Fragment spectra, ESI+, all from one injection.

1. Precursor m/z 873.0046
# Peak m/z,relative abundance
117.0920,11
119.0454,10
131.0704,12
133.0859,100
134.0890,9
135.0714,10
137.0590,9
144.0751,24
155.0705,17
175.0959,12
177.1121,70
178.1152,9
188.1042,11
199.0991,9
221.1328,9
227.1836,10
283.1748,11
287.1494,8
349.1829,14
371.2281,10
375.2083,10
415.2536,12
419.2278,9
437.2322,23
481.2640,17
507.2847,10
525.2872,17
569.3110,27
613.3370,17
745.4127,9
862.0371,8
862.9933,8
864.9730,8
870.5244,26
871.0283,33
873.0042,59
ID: Low-mass fragments fit 155.0705 C8H11O3+, 133.0859 C6H13O3+, 131.0704 C6H11O3+. Possible markers: 133.0859 (polyethylene glycol unit). Formula: undetermined. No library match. RT = 254 s

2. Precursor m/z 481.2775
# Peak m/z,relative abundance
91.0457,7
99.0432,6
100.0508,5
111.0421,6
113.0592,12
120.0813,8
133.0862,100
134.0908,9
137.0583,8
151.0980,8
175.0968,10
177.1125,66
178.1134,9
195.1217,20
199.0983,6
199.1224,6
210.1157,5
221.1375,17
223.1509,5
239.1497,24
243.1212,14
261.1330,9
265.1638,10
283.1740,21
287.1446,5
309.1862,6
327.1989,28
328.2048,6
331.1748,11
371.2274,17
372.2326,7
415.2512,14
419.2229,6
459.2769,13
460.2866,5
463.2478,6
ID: Low-mass fragments fit 133.0862 C6H13O3+, 120.0813 C8H10N+. Possible markers: 133.0862 (polyethylene glycol unit). Formula: undetermined. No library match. RT = 247 s

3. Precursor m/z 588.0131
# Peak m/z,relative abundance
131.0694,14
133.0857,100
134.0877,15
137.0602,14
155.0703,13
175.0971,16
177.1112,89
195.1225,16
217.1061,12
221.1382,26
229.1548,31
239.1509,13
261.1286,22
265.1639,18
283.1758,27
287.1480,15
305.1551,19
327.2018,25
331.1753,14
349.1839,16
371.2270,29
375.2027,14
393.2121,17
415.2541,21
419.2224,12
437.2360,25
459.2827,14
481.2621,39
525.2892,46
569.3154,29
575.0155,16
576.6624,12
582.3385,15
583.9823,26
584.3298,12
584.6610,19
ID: Low-mass fragments fit 155.0703 C8H11O3+, 137.0602 C8H9O2+. Formula: undetermined. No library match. RT = 254 s

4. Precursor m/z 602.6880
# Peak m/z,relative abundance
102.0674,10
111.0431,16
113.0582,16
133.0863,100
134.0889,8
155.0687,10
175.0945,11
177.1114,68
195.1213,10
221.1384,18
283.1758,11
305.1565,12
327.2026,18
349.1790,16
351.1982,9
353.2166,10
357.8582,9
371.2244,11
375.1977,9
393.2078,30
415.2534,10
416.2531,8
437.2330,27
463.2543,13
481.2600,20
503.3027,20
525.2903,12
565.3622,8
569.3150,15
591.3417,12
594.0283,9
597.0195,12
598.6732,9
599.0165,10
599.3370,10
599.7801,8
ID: Low-mass fragments fit 133.0863 C6H13O3+. Possible markers: 133.0863 (polyethylene glycol unit). Formula: undetermined. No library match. RT = 255 s

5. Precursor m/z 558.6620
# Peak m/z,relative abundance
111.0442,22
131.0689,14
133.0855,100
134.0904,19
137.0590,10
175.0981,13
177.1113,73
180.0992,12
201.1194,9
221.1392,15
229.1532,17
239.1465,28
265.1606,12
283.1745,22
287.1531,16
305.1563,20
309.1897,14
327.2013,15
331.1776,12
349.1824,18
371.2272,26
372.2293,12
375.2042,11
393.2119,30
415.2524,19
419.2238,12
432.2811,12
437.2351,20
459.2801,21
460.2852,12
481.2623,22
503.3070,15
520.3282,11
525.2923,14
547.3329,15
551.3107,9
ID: Low-mass fragments fit 111.0442 C6H7O2+. Formula: undetermined. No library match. RT = 253 s

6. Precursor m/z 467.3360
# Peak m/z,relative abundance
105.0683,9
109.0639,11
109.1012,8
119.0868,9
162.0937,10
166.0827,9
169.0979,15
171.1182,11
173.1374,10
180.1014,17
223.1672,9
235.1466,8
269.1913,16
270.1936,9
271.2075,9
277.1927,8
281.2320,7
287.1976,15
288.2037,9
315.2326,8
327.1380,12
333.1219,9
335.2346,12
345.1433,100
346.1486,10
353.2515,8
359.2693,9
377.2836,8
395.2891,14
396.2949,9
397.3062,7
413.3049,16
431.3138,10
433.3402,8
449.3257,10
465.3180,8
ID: Ion formula probably C27H47O6+. Some main peaks are unassigned, so the spectrum may be mixed. RT = 268 s

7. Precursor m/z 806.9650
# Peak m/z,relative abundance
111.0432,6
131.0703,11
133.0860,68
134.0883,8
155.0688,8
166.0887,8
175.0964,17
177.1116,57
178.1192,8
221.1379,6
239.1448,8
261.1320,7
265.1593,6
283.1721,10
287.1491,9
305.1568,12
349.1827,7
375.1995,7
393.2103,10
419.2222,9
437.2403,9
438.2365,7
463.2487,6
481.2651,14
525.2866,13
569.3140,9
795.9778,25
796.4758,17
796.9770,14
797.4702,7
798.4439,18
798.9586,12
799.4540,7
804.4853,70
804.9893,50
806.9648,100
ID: Low-mass fragments fit 133.0860 C6H13O3+, 131.0703 C6H11O3+. Possible markers: 133.0860 (polyethylene glycol unit). Formula: undetermined. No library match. RT = 250 s

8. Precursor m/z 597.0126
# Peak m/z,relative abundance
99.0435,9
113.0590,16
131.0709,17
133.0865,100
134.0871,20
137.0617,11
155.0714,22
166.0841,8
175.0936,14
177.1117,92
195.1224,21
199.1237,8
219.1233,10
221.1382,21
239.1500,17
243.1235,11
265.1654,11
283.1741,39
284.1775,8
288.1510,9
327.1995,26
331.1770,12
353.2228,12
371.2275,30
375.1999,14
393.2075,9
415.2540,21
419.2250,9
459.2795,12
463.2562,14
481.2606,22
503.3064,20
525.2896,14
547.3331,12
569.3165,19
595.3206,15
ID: Low-mass fragments fit 133.0865 C6H13O3+, 131.0709 C6H11O3+. Possible markers: 133.0865 (polyethylene glycol unit). Formula: undetermined. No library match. RT = 255 s

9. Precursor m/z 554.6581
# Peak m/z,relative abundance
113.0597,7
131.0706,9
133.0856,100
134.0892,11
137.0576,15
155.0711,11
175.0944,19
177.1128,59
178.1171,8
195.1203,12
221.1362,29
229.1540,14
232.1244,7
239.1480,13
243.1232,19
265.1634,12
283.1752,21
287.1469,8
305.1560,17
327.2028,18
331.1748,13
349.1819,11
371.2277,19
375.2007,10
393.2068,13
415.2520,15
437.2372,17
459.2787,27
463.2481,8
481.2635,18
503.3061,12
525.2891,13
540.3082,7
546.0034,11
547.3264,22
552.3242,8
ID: Low-mass fragments fit 131.0706 C6H11O3+, 113.0597 C6H9O2+. Formula: undetermined. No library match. RT = 251 s

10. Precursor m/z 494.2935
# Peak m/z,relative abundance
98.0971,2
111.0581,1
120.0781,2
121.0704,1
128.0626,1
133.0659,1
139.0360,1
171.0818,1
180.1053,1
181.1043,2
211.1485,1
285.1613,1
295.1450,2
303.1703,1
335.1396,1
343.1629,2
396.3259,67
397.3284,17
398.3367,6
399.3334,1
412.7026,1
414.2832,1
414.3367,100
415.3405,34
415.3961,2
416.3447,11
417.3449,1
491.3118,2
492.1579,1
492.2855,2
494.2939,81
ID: Likely formula C27H43NO5S ([M+H]+, ion C27H44NO5S+). Estimated probability 0.80. RT = 265 s.
Assigned peaks: m/z 396.3259 C27H42NO+ (H2O4S lost); m/z 414.3367 C27H44NO2+ (SO3 lost); m/z 494.2939 C27H44NO5S+ (precursor)

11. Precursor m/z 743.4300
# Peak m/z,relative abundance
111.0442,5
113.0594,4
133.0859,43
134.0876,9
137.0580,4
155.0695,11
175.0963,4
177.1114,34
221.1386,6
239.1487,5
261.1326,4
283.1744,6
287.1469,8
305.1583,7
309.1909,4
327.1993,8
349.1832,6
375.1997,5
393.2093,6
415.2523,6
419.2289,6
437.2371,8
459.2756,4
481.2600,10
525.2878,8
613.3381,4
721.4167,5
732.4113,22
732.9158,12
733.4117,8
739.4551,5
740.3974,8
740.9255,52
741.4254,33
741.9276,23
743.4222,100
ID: Low-mass fragments fit 133.0859 C6H13O3+, 111.0442 C6H7O2+. Possible markers: 133.0859 (polyethylene glycol unit). Formula: undetermined. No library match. RT = 248 s

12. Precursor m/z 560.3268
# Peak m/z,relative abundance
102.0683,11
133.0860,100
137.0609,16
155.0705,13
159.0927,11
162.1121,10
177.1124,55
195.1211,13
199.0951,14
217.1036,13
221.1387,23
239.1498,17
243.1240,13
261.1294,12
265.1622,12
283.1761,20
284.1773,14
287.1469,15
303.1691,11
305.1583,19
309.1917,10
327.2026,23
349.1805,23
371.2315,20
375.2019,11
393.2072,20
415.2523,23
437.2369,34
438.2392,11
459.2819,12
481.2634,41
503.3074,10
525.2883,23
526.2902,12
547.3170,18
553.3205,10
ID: Losses from the precursor: H2O + NH3 to 525.2883. Low-mass fragments fit 155.0705 C8H11O3+, 133.0860 C6H13O3+. Possible markers: 133.0860 (polyethylene glycol unit). Formula: undetermined. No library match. RT = 252 s

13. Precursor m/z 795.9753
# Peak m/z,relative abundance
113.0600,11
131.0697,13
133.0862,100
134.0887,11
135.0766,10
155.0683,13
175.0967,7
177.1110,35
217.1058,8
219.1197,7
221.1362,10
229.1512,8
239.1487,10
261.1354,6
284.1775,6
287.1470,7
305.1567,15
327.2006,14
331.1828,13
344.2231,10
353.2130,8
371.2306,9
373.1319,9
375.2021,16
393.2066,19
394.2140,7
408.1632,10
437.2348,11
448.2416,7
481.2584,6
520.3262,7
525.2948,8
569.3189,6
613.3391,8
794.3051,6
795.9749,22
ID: Low-mass fragments fit 133.0862 C6H13O3+, 113.0600 C6H9O2+. Possible markers: 133.0862 (polyethylene glycol unit). Formula: undetermined. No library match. RT = 251 s

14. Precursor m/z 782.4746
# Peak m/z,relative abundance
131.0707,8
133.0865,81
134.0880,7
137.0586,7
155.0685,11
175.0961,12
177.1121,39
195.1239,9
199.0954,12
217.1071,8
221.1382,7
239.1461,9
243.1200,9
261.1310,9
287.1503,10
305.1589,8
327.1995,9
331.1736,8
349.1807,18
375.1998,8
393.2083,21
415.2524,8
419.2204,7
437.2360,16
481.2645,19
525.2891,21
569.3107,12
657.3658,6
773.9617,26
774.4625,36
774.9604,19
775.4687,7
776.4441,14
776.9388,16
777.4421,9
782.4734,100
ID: Low-mass fragments fit 133.0865 C6H13O3+, 131.0707 C6H11O3+. Possible markers: 133.0865 (polyethylene glycol unit). Formula: undetermined. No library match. RT = 249 s

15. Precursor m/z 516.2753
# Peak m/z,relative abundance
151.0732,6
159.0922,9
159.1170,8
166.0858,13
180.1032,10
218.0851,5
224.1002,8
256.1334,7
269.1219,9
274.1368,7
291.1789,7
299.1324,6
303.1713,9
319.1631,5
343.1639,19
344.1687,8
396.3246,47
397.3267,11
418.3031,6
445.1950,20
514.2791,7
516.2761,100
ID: Likely formula C27H43NO5S ([M+Na]+, ion C27H43NNaO5S+). This ion alone may not settle the call. Estimated probability 0.76. RT = 265 s.
Assigned peaks: m/z 151.0732 C7H12NaO2+; m/z 159.1170 C12H15+; m/z 166.0858 C9H12NO2+; m/z 218.0851 C9H16NO3S+; m/z 299.1324 C16H22NNaOS+•; m/z 396.3246 C25H43NNaO+; m/z 516.2761 C27H43NNaO5S+ (precursor)

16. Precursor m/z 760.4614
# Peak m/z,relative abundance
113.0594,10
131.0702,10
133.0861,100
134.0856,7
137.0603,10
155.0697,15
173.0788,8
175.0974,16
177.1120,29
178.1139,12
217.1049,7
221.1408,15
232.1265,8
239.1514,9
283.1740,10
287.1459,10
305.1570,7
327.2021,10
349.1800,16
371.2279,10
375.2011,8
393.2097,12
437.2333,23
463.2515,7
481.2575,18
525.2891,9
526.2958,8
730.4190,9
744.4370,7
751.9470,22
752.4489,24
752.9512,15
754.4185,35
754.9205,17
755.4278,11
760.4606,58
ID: Low-mass fragments fit 137.0603 C8H9O2+, 133.0861 C6H13O3+. Possible markers: 133.0861 (polyethylene glycol unit). Formula: undetermined. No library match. RT = 247 s

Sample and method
Species: Homo sapiens
Acquired on: maXis
Study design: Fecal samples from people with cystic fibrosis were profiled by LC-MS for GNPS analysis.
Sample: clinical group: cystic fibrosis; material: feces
Project: CF Fecal study
